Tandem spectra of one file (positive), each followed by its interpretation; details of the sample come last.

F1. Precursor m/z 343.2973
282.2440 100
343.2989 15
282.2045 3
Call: Tentative composition C19H39N2O3+. (p = 0.89). RT 3.5 min.
Assigned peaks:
  282.2440 = C17H32NO2+
  343.2989 = C19H39N2O3+ (precursor)

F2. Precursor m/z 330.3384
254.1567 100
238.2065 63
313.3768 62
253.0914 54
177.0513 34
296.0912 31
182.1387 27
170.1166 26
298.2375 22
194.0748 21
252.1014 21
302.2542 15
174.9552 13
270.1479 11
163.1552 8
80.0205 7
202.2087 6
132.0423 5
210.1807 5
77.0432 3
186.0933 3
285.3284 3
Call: Tentative composition C20H44NO2+. Some main peaks are unassigned, so the spectrum may be mixed. RT 3.8 min.

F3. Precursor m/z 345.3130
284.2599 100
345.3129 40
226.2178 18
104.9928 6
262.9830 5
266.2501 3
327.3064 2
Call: Tentative composition C19H41N2O3+. (p = 0.54). RT 4.3 min.
Assigned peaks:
  226.2178 = C14H28NO+
  284.2599 = C17H34NO2+
  345.3129 = C19H41N2O3+ (precursor)
Candidates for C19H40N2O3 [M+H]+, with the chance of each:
  C[N+](C)([O-])CCCNC(=O)CCCCCCCCCCCCCO (in silico), p=13%
  something else, p=87%

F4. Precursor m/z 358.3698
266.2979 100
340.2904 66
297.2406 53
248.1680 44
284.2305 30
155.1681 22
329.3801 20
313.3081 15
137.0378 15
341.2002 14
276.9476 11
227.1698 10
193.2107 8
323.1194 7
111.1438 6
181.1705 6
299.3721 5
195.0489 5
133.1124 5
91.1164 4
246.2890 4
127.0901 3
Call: The ion is C22H48NO2+. Some main peaks are unassigned, so the spectrum may be mixed. RT 4.3 min.

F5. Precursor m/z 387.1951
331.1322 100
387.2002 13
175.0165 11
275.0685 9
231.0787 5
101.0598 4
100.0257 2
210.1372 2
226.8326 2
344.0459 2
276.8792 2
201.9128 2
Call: Formula candidates: C19H32O6P+ (61% of fragment height). Losses from the precursor: C4H8 to 331.1322. RT 4.6 min.

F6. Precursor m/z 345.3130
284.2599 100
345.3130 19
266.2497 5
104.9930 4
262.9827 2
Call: Tentative composition C19H41N2O3+. (p = 0.54). RT 3.7 min.
Assigned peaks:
  266.2497 = C17H32NO+
  284.2599 = C17H34NO2+
  345.3130 = C19H41N2O3+ (precursor)
Candidates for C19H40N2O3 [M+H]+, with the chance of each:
  C[N+](C)([O-])CCCNC(=O)CCCCCCCCCCCCCO (in silico), p=13%
  something else, p=87%

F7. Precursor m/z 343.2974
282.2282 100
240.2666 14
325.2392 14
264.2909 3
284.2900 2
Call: The ion is C19H39N2O3+. A better scan would help confirm this. RT 4.3 min.

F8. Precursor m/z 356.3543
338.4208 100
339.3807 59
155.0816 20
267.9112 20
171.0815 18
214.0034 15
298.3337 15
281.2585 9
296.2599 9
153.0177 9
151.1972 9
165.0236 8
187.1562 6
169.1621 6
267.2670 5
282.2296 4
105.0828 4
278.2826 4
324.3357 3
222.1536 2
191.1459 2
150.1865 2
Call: Tentative composition C22H46NO2+. Some main peaks are unassigned, so the spectrum may be mixed. RT 4.1 min.

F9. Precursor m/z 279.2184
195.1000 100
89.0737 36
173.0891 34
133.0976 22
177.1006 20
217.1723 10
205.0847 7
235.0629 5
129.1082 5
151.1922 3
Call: The ion is C14H31O5+. A better scan would help confirm this. Some main peaks are unassigned, so the spectrum may be mixed. RT 3.8 min.

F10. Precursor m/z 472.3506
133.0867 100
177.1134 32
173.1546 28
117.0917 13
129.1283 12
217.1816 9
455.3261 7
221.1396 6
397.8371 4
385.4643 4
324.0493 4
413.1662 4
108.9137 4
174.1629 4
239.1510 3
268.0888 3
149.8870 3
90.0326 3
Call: Tentatively CCCCCCOCCOCCOCCOCCOCCOCCOCCOCCO (C22H46O9, [M+NH4]+). Likely class: Organooxygen compounds. (p = 0.65). RT 3.5 min.
Assigned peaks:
  117.0917 = C6H13O2+
  129.1283 = C8H17O+
  133.0867 = C6H13O3+
  173.1546 = C10H21O2+
  177.1134 = C8H17O4+
  217.1816 = C12H25O3+
  221.1396 = C10H21O5+
Candidates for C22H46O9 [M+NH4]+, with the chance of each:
  CCCCCCOCCOCCOCCOCCOCCOCCOCCOCCO, p=65%
  CCC(C)CCOCCOCCOCCOCCOCCOCCOCCOCCO, p=8%
  something else, p=27%

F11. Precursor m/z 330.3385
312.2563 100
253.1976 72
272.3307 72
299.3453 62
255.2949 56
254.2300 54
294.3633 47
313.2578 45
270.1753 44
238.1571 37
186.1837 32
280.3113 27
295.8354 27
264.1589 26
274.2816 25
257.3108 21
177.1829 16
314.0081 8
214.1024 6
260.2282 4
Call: Tentative composition C20H44NO2+. Some main peaks are unassigned, so the spectrum may be mixed. RT 4.2 min.

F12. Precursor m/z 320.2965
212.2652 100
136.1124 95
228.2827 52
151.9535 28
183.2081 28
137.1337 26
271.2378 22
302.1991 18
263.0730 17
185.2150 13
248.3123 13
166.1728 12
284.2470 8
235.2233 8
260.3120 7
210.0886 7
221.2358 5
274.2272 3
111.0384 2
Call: Tentative composition C21H38NO+. Some main peaks are unassigned, so the spectrum may be mixed. RT 4.2 min.

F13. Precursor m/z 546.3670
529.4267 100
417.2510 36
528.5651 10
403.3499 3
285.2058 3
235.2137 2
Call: The ion is C28H52NO9+. A better scan would help confirm this. Some main peaks are unassigned, so the spectrum may be mixed. RT 4.1 min.

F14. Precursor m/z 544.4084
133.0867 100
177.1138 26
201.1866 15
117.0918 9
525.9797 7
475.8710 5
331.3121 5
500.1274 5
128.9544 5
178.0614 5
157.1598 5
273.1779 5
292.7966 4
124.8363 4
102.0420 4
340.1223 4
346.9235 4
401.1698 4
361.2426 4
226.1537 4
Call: Low-mass fragments fit 133.0867 C6H13O3+, 117.0918 C6H13O2+. RT 4.5 min.

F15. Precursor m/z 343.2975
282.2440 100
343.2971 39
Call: The ion is C19H39N2O3+. A better scan would help confirm this. (p = 0.96). RT 3.8 min.
Assigned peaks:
  282.2440 = C17H32NO2+
  343.2971 = C19H39N2O3+ (precursor)

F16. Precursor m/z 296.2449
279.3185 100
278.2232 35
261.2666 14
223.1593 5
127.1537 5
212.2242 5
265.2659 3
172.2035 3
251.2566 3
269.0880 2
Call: Tentative composition C14H34NO5+. Another ion of the same compound would help confirm this. Some main peaks are unassigned, so the spectrum may be mixed. RT 3.8 min.

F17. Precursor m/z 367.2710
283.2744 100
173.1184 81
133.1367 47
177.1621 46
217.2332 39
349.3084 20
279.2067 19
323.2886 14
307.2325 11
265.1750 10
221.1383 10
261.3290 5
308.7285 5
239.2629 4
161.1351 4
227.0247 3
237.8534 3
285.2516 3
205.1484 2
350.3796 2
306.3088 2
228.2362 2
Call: The ion is C18H39O7+. A better scan would help confirm this. Some main peaks are unassigned, so the spectrum may be mixed. RT 3.6 min.

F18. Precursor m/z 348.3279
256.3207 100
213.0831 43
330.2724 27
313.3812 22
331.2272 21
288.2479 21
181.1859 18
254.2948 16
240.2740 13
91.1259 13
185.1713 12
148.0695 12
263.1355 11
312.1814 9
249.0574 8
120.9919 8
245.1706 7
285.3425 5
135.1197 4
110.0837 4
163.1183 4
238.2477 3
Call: The ion is C23H42NO+. A better scan would help confirm this. Some main peaks are unassigned, so the spectrum may be mixed. RT 4.3 min.

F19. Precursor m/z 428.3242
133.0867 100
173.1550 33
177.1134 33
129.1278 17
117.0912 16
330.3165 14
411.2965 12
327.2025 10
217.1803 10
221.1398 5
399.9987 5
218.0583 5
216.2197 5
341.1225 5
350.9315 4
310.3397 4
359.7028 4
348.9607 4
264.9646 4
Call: Tentatively CCCCCCOCCOCCOCCOCCOCCOCCOCCO (C20H42O8, [M+NH4]+). Likely class: Organooxygen compounds. (p = 0.50). RT 3.5 min.
Assigned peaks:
  117.0912 = C6H13O2+
  129.1278 = C8H17O+
  133.0867 = C6H13O3+
  173.1550 = C10H21O2+
  177.1134 = C8H17O4+
  217.1803 = C12H25O3+
  221.1398 = C10H21O5+
  327.2025 = C14H31O8+
  411.2965 = C20H43O8+
Candidates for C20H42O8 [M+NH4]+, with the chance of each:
  CCCCCCOCCOCCOCCOCCOCCOCCOCCO, p=50%
  CCC(C)CCOCCOCCOCCOCCOCCOCCOCCO, p=10%
  CC(C)(C)CCOCCOCCOCCOCCOCCOCCOCCO, p=6%
  CCCC(C)COCCOCCOCCOCCOCCOCCOCCO, p=3%
  something else, p=31%

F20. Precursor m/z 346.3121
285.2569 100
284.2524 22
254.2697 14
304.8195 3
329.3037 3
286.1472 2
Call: Tentative composition C23H40NO+. A better scan would help confirm this. RT 3.7 min.

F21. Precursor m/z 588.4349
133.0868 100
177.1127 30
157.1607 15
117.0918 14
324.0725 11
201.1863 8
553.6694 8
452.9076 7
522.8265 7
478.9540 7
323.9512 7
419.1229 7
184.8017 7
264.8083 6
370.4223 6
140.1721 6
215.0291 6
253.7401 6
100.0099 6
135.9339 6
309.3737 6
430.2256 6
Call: Low-mass fragments fit 133.0868 C6H13O3+, 117.0918 C6H13O2+. RT 4.4 min.

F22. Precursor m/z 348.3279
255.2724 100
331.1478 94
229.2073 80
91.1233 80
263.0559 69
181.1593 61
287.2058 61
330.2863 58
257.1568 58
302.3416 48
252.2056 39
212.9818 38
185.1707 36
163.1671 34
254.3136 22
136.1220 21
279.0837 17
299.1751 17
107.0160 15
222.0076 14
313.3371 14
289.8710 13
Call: The ion is C23H42NO+. A better scan would help confirm this. Some main peaks are unassigned, so the spectrum may be mixed. RT 3.8 min.

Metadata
Species: Homo sapiens
MS platform: LTQ Orbitrap Velos
Time: 48 h
Material: cells
Treatment: viral protein ORF3a plasmid
Strain: HEK293T
Project: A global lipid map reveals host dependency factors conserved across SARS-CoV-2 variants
